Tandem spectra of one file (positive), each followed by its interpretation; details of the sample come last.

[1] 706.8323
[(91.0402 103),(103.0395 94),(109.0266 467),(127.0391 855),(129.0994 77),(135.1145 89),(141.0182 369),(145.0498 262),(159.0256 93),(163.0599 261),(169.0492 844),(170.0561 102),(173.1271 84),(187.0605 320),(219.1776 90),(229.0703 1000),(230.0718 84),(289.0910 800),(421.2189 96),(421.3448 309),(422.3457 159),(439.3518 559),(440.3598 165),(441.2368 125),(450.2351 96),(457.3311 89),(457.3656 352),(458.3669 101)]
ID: Fragments with one fitting formula: 170.0561 C6H8N3O3+, 103.0395 C4H7O3+, 91.0402 C3H7O3+. RT = 5.0 min

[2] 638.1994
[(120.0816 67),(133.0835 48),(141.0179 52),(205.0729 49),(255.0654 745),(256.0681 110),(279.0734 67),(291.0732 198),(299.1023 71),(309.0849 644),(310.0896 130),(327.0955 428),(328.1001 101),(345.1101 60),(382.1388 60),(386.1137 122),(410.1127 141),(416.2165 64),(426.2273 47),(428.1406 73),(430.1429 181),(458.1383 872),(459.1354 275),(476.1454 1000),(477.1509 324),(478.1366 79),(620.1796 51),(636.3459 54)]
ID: Precursor loses C6H10O5 to 476.1454, C6H12O6 to 458.1383. Fragments with one fitting formula: 120.0816 C8H10N+. RT = 4.7 min

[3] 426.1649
[(179.0336 90),(211.0464 88),(213.0654 74),(219.0919 107) <C15H11N2+>,(221.0696 121) <C11H11NO4+•>,(222.0778 57) <C11H12NO4+>,(229.0603 79),(241.0985 56) <C14H13N2O2+>,(247.0838 128) <C13H13NO4+•>,(251.0788 244) <C12H13NO5+•>,(257.0529 115),(263.0823 80) <C16H11N2O2+>,(265.0956 530) <C13H15NO5+•>,(266.0993 130),(275.0780 259),(281.0983 72) <C21H13O+>,(283.1045 99),(293.0919 1000) <C17H13N2O3+>,(294.0956 223),(295.0928 75) <C13H15N2O6+>,(299.1021 130),(311.1027 356) <C17H15N2O4+>,(312.0997 67) <C16H14N3O4+>,(327.0940 58),(329.1037 77) <C18H17O6+>,(408.1558 164) <C22H22N3O5+>,(409.1510 66),(426.1670 109) <precursor>]
ID: Best ion formula, uncertain: C22H24N3O6+. Estimated probability 0.70. RT = 4.6 min

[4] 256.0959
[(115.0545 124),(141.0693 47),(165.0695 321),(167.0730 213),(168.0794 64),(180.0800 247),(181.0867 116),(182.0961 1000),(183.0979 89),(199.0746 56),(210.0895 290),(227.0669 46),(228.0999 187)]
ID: Best ion formula, uncertain: C15H14NO3+. A better scan would help confirm this. RT = 4.5 min

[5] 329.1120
[(155.0604 107) <C10H7N2+>,(183.0544 185) <C8H9NO4+•>,(185.0707 58) <C11H9N2O+>,(195.0541 83),(209.0678 63),(209.1084 94) <C14H13N2+>,(211.0508 231) <C12H7N2O2+>,(213.0655 194) <C9H11NO5+•>,(219.0915 242) <C15H11N2+>,(221.0688 157) <C11H11NO4+•>,(222.0770 147) <C11H12NO4+>,(223.0853 153) <C11H13NO4+•>,(229.0605 181) <C12H9N2O3+>,(235.0856 85),(237.1018 200),(239.0795 130) <C11H13NO5+•>,(247.0869 184) <C16H11N2O+>,(251.0801 476) <C12H13NO5+•>,(252.0827 60),(265.0961 952) <C13H15NO5+•>,(266.0987 112),(275.0785 294),(276.0852 59),(283.1064 304),(293.0905 1000),(294.0942 151),(311.1015 451),(312.1063 79)]
ID: C17H17N2O5+; most likely C17H16N2O5 as [M+H]+. No structure assigned. Estimated probability 0.99. RT = 4.6 min.
Structure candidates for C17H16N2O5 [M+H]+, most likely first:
O=C(O)c1cc2c([nH]c3ccccc32)c(C(=O)CCC(O)CO)n1 (in silico) 17%
not listed 83%

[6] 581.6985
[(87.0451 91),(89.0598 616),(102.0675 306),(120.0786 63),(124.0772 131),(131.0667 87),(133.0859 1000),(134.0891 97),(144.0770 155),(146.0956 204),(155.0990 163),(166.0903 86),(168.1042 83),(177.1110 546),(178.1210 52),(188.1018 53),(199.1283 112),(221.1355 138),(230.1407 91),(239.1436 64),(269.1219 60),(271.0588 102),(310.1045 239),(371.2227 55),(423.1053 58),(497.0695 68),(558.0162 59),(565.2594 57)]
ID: Fragments with one fitting formula: 144.0770 C5H10N3O2+, 124.0772 C7H10NO+, 89.0598 C4H9O2+, 87.0451 C4H7O2+. RT = 4.9 min

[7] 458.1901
[(227.0808 97),(237.0651 63),(239.0821 42) <C14H11N2O2+>,(251.0804 61),(255.0747 87),(263.0801 95),(265.0603 51),(279.0750 64),(281.0913 186) <C13H15NO6+•>,(291.0753 247) <C14H13NO6+•>,(292.0785 67),(293.0891 77),(299.1015 235) <C13H17NO7+•>,(300.1043 41),(309.0858 1000) <C14H15NO7+•>,(310.0883 181),(311.0970 49),(327.0965 356),(328.0979 72),(368.1579 46),(394.1736 85),(412.1845 59),(440.1793 263),(441.1834 79),(458.1902 104) <precursor>]
ID: C23H28N3O7+; most likely C23H27N3O7 as [M+H]+. No structure assigned. A better scan would help confirm this. Estimated probability 0.86. RT = 5.2 min

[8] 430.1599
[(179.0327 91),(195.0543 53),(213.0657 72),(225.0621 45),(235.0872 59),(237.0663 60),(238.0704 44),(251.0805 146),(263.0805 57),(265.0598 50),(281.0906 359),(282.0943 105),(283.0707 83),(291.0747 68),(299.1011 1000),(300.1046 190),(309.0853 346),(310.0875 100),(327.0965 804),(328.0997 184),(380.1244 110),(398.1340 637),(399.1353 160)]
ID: Best ion formula, uncertain: C21H24N3O7+. RT = 4.6 min

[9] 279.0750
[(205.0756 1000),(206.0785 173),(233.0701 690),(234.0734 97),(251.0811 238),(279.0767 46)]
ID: Precursor loses CO to 251.0811, CH2O2 to 233.0701, C2H2O3 to 205.0756. Tentative formulas, best first: C9H16N2O6P+ (85% of fragment height); C14H12N2NaO3+ (72% of fragment height). RT = 5.1 min

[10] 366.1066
[(206.0827 105) <C11H12NO3+>,(263.0801 1000) <C13H13NO5+•>,(264.0815 192),(281.0906 197),(309.0838 104),(360.9977 60)]
ID: C19H16N3O5+; most likely C19H15N3O5 as [M+H]+. No structure assigned. Estimated probability 0.81. RT = 4.9 min.
Structure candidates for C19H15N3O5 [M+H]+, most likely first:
O=C(O)CNC(=O)c1cc2c([nH]c3ccccc32)c(-c2ccc(CO)o2)n1 (in silico) 14%
O=C(O)CNC(=O)c1nc(-c2ccc(Oc3ccccc3)cn2)ccc1O 11%
not listed 75%

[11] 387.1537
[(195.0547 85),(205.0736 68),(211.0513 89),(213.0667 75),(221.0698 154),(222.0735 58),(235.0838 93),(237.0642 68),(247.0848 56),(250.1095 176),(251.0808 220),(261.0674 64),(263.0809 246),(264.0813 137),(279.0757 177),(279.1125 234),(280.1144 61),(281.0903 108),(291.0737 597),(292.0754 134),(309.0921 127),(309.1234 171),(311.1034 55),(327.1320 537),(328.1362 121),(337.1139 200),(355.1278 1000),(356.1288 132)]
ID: Precursor loses CH4O to 355.1278, C2H4O2 to 327.1320. RT = 4.7 min

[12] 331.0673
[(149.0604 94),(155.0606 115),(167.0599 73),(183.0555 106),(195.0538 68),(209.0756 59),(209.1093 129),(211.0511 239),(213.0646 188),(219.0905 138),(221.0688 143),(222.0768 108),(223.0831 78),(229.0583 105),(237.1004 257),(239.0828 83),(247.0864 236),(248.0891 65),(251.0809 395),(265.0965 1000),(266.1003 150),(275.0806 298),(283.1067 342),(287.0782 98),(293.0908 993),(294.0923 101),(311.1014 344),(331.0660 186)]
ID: Best ion formula, uncertain: C17H12N2NaO4+. This ion alone may not settle the call. Some main peaks are unassigned, so the spectrum may be mixed. RT = 4.6 min

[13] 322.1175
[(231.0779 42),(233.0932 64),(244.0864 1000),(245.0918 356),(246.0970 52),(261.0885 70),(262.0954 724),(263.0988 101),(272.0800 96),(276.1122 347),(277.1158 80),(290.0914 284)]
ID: Precursor loses CH4O to 290.0914, CH2O2 to 276.1122. Tentative formulas, best first: C11H21N3O6P+ (81% of fragment height). RT = 5.2 min

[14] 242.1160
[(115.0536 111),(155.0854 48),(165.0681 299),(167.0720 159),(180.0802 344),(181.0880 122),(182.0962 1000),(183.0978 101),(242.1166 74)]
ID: Precursor loses C2H4O2 to 182.0962. Fragments with one fitting formula: 167.0720 C9H11O3+. RT = 4.9 min

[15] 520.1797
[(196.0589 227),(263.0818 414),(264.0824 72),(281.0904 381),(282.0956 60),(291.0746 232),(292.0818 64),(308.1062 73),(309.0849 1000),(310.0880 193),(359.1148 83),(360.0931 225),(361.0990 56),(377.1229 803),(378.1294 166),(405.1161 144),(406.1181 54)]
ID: Tentative formulas, best first: C20H30N3O13+ (97% of fragment height). RT = 4.7 min

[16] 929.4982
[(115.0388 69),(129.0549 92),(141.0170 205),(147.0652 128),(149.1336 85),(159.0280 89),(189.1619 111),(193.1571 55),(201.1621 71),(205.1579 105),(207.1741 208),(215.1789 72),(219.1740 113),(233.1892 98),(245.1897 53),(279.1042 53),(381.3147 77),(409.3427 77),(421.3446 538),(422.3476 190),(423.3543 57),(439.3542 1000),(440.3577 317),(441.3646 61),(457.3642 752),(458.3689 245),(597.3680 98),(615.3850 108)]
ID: Fragments with one fitting formula: 149.1336 C11H17+, 115.0388 C5H7O3+. RT = 5.0 min

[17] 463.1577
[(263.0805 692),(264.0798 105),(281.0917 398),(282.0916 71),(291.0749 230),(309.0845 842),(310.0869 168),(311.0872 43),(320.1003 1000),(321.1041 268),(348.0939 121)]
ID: Not annotated. RT = 5.0 min

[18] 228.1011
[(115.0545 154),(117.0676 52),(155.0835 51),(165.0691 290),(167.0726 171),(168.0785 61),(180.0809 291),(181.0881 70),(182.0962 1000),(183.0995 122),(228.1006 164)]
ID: Precursor loses CH2O2 to 182.0962. Fragments with one fitting formula: 115.0545 C9H7+. RT = 4.5 min

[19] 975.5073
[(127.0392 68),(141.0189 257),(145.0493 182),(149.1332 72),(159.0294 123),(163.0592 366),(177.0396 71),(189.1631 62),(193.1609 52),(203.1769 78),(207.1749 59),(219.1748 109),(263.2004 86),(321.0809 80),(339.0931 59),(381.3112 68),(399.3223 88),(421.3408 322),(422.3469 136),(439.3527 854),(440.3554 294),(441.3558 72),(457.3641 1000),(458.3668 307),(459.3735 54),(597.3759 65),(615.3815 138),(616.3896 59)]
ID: Best ion formula, uncertain: C48H77O20+. The selected precursor is its M+2 isotope peak. RT = 4.8 min

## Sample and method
Source given for the study: food metagenome
Instrument: maXis
Study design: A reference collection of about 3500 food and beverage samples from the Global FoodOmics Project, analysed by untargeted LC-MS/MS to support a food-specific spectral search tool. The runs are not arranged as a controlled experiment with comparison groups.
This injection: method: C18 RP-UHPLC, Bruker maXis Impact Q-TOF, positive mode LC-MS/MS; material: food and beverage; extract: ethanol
Data set: Global Foodomics dataset 3500
